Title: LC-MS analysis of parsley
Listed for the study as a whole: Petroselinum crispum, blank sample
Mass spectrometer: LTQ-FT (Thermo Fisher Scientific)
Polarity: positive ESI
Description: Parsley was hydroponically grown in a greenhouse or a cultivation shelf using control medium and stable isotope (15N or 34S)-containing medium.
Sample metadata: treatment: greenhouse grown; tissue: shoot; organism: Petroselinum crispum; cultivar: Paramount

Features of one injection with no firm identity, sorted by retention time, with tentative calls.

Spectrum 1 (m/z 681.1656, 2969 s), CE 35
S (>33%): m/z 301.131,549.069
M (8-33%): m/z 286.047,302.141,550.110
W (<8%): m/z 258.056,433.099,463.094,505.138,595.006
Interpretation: Composition C30H33O18+; not identified further. This scan alone may not settle the call. Much of the strong signal is not assigned to this ion.

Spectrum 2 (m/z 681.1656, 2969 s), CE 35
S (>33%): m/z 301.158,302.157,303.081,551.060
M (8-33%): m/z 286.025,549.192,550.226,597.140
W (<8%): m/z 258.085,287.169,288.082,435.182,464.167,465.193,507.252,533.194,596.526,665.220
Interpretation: Composition C30H33O18+; not identified further. This scan alone may not settle the call. Much of the strong signal is not assigned to this ion.

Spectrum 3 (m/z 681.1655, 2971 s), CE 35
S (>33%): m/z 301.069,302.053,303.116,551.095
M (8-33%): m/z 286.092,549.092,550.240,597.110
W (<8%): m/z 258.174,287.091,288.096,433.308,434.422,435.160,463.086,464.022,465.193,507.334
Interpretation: Composition C30H33O18+; not identified further. This scan alone may not settle the call.
